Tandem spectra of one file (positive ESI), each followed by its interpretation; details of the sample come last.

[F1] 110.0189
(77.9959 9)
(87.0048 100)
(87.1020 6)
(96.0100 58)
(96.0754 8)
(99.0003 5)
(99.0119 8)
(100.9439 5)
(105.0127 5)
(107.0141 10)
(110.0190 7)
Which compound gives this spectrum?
Reads as magnesium adduct ion (MgC2H7O2Na+). Confidence 0.81. RT 2.1 min.

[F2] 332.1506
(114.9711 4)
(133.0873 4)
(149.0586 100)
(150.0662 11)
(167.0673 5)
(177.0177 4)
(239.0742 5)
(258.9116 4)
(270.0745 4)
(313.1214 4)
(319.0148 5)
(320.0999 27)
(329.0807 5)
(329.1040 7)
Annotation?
Fragments: 270.0745 C15H12NO4+, 177.0177 C9H5O4+, 149.0586 C9H9O2+. Best ion formula, uncertain: C18H22NO5+. Confidence 0.82. RT 2.2 min.

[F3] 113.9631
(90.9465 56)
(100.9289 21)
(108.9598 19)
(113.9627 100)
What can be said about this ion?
Reads as inorganic or metal-containing ion. This scan alone may not settle the call. Confidence 0.77. RT 2.3 min.

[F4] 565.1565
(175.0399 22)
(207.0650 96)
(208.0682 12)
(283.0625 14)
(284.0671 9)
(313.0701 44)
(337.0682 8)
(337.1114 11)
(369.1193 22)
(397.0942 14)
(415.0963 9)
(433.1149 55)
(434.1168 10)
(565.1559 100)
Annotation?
Fragments: 433.1149 C21H21O10+, 397.0942 C21H17O8+, 369.1193 C17H21O9+, 313.0701 C17H13O6+, 207.0650 C11H11O4+, 175.0399 C10H7O3+. Likely formula C26H28O14 ([M+H]+, ion C26H29O14+). Confidence 0.97. RT 2.3 min.
Ranked candidates for C26H28O14 [M+H]+: O=c1cc(-c2ccc(O)cc2)oc2c(C3OC(CO)C(O)C(O)C3OC3OCC(O)C(O)C3O)c(O)cc(O)c12: 0.06 | O=c1cc(-c2ccc(O)cc2)oc2c(C3OC(CO)C(O)C(O)C3OC3OC(CO)C(O)C3O)c(O)cc(O)c12: 0.04 | not listed: 0.90

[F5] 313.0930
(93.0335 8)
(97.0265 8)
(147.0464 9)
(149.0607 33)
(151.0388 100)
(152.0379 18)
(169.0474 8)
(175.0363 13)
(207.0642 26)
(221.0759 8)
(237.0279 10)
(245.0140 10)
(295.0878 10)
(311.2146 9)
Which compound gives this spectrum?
Best ion formula, uncertain: C14H17O8+. Confidence 0.62. RT 2.3 min.

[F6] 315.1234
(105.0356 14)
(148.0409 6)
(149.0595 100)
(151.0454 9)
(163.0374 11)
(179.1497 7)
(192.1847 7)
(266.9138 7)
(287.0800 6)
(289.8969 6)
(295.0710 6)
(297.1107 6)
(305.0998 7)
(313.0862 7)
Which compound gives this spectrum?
Assigned ions: 297.1107 C18H17O4+, 149.0595 C9H9O2+. Likely formula C18H18O5 ([M+H]+, ion C18H19O5+). Confidence 0.80. RT 2.3 min.
Ranked candidates for C18H18O5 [M+H]+: Diethylene glycol dibenzoate, O=C(OCCOCCOC(=O)c1ccccc1)c1ccccc1: 0.36 | not listed: 0.64

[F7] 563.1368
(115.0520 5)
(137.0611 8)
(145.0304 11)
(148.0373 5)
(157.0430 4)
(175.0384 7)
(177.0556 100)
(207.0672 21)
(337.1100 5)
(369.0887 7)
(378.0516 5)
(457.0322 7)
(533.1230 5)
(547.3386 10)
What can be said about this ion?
Likely formula C26H26O14 ([M+H]+, ion C26H27O14+). This scan alone may not settle the call. Confidence 0.81. RT 2.4 min.
Ranked candidates for C26H26O14 [M+H]+: COc1cc(C=CC(=O)C(O)(C(=O)O)C(O)(C(=O)O)C(=O)C=Cc2cc(OC)c(O)c(OC)c2)cc(OC)c1O: 0.08 | COc1cc(C=CC(=O)OC(C(=O)O)C(OC(=O)C=Cc2cc(OC)c(O)c(OC)c2)C(=O)O)cc(OC)c1O (in silico): 0.06 | not listed: 0.86

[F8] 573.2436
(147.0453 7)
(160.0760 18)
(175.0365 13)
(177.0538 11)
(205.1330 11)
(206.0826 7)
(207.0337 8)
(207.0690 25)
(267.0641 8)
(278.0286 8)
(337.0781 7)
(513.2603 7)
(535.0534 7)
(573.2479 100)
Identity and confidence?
Best ion formula, uncertain: C29H37N2O10+. This scan alone may not settle the call. Confidence 0.73. RT 2.4 min.

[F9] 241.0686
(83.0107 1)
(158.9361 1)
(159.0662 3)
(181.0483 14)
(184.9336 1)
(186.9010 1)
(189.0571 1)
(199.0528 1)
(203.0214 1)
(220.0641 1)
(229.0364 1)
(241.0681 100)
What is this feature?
Fragment formulas: 159.0662 C7H11O4+, 83.0107 C2H4NaO2+. Likely triacetin, CC(=O)OCC(COC(C)=O)OC(C)=O (C9H14O6, [M+Na]+). Likely class: Glycerolipids. Confidence 0.87. RT 2.4 min.
Ranked candidates for C9H14O6 [M+Na]+: triacetin, CC(=O)OCC(COC(C)=O)OC(C)=O: 0.87 | not listed: 0.13

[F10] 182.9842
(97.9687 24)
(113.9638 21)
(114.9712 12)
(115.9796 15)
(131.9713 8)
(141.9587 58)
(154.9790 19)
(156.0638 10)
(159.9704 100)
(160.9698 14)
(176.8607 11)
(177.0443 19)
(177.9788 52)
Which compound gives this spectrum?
Reads as inorganic or metal-containing ion. Confidence 0.80. RT 2.4 min.

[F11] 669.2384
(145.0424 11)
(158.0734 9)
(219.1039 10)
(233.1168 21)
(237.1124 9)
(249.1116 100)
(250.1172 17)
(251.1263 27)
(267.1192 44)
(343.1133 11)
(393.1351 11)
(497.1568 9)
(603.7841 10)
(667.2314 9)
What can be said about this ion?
Fragments: 267.1192 C21H15+, 249.1116 C14H17O4+. Best ion formula, uncertain: C31H41O16+. Confidence 0.83. RT 2.4 min.

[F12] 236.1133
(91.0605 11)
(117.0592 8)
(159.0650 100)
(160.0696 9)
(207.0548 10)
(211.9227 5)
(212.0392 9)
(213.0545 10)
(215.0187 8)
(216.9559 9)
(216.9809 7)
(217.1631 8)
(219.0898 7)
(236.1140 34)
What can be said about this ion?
Likely triacetin, CC(=O)OCC(COC(C)=O)OC(C)=O (C9H14O6, [M+NH4]+). This scan alone may not settle the call. Confidence 0.83. RT 2.5 min.
Ranked candidates for C9H14O6 [M+NH4]+: triacetin, CC(=O)OCC(COC(C)=O)OC(C)=O: 0.83 | not listed: 0.17

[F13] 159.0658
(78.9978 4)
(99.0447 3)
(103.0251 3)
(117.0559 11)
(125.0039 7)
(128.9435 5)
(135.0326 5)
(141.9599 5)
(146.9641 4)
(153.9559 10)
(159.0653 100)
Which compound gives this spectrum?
Main product ions: 117.0559 C5H9O3+, 99.0447 C5H7O2+. Best ion formula, uncertain: C7H11O4+. RT 2.5 min.

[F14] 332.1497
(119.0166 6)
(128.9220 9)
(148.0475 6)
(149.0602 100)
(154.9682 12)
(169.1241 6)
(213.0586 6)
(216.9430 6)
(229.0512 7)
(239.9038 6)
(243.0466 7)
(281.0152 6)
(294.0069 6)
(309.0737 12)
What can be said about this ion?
Best ion formula, uncertain: C18H22NO5+. Confidence 0.59. RT 2.5 min.

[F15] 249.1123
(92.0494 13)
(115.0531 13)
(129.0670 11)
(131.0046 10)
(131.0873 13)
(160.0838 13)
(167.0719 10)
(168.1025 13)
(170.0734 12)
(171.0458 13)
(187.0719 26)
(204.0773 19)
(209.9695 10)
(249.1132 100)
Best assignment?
Best ion formula, uncertain: C14H17O4+. RT 2.5 min.

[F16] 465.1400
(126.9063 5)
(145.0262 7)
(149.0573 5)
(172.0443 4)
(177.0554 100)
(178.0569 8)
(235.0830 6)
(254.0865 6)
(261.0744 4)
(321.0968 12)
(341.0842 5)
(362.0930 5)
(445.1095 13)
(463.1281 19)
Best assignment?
Fragments: 321.0968 C16H17O7+, 177.0554 C10H9O3+. Best ion formula, uncertain: C22H25O11+. Confidence 0.63. RT 2.5 min.

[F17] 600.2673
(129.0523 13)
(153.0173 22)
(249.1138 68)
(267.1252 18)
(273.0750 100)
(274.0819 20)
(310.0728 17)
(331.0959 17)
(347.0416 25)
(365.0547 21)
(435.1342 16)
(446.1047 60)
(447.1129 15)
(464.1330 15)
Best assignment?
Likely Lyoniresinol 9'-glucoside, COc1cc(C2c3c(cc(OC)c(O)c3OC)CC(CO)C2COC2OC(CO)C(O)C(O)C2O)cc(OC)c1O or a close isomer (C28H38O13, [M+NH4]+). This scan alone may not settle the call. Confidence 0.80. RT 2.6 min.
Ranked candidates for C28H38O13 [M+NH4]+: Lyoniresinol 9'-glucoside, COc1cc(C2c3c(cc(OC)c(O)c3OC)CC(CO)C2COC2OC(CO)C(O)C(O)C2O)cc(OC)c1O: 0.36 | Lyoniresinol 9-glucoside, COc1cc(C2c3c(cc(OC)c(O)c3OC)CC(COC3OC(CO)C(O)C(O)C3O)C2CO)cc(OC)c1O: 0.09 | not listed: 0.55

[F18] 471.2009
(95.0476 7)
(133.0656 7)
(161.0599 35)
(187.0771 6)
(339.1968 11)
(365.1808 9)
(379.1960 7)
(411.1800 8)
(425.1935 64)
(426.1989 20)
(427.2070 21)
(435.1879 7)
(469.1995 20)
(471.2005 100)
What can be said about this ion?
Likely Limonin, CC1(C)OC2CC(=O)OCC23C1CC(=O)C1(C)C3CCC2(C)C(c3ccoc3)OC(=O)C3OC321 or a close isomer (C26H30O8, [M+H]+). Confidence 0.89. RT 2.6 min.
Ranked candidates for C26H30O8 [M+H]+: Limonin, CC1(C)OC2CC(=O)OCC23C1CC(=O)C1(C)C3CCC2(C)C(c3ccoc3)OC(=O)C3OC321: 0.35 | CC1(C)OC2CC(=O)OCC23C1CC(=O)C1(C)C3CCC2(C)C(c3ccco3)OC(=O)C3OC321: 0.19 | CC1(C)OC2CCC(=O)OC23C1CC(=O)C1(C)C3CCC2(C)C(c3ccoc3)OC(=O)C3OC321: 0.12 | CC1(O)CC2CC(=O)OCC23C1CC(=O)C1(C)C3CCC2(C)C(c3ccoc3)OC(=O)C3OC321: 0.07 | CC1(C)OC2CC(=O)OCC23C1C(=O)CC1(C)C3CCC2(C)C(c3ccoc3)OC(=O)C3OC321: 0.04 | not listed: 0.23

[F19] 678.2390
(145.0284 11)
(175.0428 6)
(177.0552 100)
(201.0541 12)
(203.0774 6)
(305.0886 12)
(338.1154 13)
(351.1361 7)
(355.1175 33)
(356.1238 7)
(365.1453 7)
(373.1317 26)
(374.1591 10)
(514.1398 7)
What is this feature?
Composition C32H40NO15+; not identified further. This scan alone may not settle the call. Confidence 0.92. RT 2.6 min.

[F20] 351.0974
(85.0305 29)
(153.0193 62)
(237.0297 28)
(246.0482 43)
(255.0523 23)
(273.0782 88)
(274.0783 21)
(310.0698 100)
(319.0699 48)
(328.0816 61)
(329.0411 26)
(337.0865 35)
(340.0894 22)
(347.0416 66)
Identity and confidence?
Losses from the precursor: CH4O to 319.0699. RT 2.7 min.

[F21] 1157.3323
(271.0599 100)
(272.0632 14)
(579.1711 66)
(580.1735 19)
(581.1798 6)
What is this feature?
Best ion formula, uncertain: C54H61O28+. Confidence 0.78. RT 2.8 min.

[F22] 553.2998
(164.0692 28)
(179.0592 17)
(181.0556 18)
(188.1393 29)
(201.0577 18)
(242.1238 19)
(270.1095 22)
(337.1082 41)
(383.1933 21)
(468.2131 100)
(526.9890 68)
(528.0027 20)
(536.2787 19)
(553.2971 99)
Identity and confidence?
Likely formula C30H40N4O6 ([M+H]+, ion C30H41N4O6+). This scan alone may not settle the call. Confidence 0.85. RT 2.8 min.

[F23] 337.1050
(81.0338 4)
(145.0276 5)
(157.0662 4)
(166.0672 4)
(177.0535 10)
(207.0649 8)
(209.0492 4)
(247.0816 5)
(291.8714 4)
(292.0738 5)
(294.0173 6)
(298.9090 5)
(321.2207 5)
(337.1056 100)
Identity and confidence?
Best ion formula, uncertain: C18H18NaO5+. This scan alone may not settle the call. RT 2.8 min.

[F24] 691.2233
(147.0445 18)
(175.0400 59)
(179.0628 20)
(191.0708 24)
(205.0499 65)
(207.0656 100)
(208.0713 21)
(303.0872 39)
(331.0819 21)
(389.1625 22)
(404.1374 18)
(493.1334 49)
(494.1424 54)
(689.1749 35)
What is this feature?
Likely formula C31H40O16 ([M+Na]+, ion C31H40NaO16+). This ion alone may not settle the call. Confidence 0.78. RT 2.9 min.

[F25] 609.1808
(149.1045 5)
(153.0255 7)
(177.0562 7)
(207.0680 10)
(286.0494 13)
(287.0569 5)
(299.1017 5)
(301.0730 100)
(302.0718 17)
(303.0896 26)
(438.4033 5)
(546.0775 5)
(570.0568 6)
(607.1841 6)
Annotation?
[M+H]+ of C28H32O15; a weak lead is Diosmin, COc1ccc(-c2cc(=O)c3c(O)cc(OC4OC(COC5OC(C)C(O)C(O)C5O)C(O)C(O)C4O)cc3o2)cc1O or something close to it. Likely class: Flavonoids. Confidence 0.56. RT 3.0 min.

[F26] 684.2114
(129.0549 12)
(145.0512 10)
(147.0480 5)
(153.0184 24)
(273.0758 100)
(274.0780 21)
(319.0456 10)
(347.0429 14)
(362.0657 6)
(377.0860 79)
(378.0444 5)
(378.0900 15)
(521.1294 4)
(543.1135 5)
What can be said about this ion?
Fragment formulas: 377.0860 C18H17O9+, 362.0657 C20H12NO6+, 319.0456 C15H11O8+, 273.0758 C15H13O5+, 153.0184 C7H5O4+, 129.0549 C6H9O3+. Likely formula C30H34O17 ([M+NH4]+, ion C30H38NO17+). Confidence 0.82. RT 3.0 min.
Ranked candidates for C30H34O17 [M+NH4]+: 6''-O-Malonylnaringin, CC1OC(OC2C(Oc3cc(O)c4c(c3)OC(c3ccc(O)cc3)CC4=O)OC(COC(=O)CC(=O)O)C(O)C2O)C(O)C(O)C1O: 0.11 | CC1OC(Oc2ccc(C3CC(=O)c4c(O)cc(OC5OC(COC(=O)CC(=O)O)C(O)C(O)C5O)cc4O3)cc2)C(O)C(O)C1O (in silico): 0.04 | not listed: 0.85

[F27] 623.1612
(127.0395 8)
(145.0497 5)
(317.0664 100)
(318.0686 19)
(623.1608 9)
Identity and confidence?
Peaks explained: 317.0664 C16H13O7+, 145.0497 C6H9O4+, 127.0395 C6H7O3+. [M+H]+ of C28H30O16; a weak lead is COc1cc(-c2oc3cc(O)cc(O)c3c(=O)c2OC2OC(COC(=O)CC(C)(O)CC(=O)O)C(O)C(O)C2O)ccc1O or something close to it. Confidence 0.57. RT 3.0 min.
Ranked candidates for C28H30O16 [M+H]+: COc1cc(-c2oc3cc(O)cc(O)c3c(=O)c2OC2OC(COC(=O)CC(C)(O)CC(=O)O)C(O)C(O)C2O)ccc1O: 0.57 | not listed: 0.43

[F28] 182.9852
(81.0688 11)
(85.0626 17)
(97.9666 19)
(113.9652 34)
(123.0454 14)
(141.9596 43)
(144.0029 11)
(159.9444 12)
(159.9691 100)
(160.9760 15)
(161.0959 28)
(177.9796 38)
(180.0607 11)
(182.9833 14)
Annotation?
Reads as inorganic or metal-containing ion. Confidence 0.80. RT 3.0 min.

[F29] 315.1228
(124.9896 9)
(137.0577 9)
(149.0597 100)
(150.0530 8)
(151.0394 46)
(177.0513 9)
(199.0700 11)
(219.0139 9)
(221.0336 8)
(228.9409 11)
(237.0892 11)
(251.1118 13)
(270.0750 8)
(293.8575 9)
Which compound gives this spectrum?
Likely formula C18H18O5 ([M+H]+, ion C18H19O5+). Confidence 0.70. RT 3.0 min.
Ranked candidates for C18H18O5 [M+H]+: COc1ccc2c(c1)OC1c3cc(OC)c(OC)cc3OCC21: 0.14 | 2-(2,4-dimethoxyphenyl)-6-methoxy-2,3-dihydrochromen-4-one, COc1ccc(C2CC(=O)c3cc(OC)ccc3O2)c(OC)c1: 0.10 | 3-(3,4-dimethoxyphenyl)-7-methoxy-2,3-dihydrochromen-4-one, COc1ccc2c(c1)OCC(c1ccc(OC)c(OC)c1)C2=O: 0.06 | COc1ccc(C2COc3c(ccc(O)c3C)C2=O)cc1OC: 0.04 | not listed: 0.66

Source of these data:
Species: Citrus sinensis
MS platform: maXis 4G
Preparation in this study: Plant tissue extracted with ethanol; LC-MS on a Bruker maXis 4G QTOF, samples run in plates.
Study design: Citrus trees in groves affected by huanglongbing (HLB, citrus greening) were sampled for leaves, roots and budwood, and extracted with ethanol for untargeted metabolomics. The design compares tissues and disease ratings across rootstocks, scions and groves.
This injection: health: Survivor; material: Budwood; genotype: rootstock: 897 (Cleo x Flying Dragon Trifoliate); hlb disease rating: 1; strain: Ruby Red
Title: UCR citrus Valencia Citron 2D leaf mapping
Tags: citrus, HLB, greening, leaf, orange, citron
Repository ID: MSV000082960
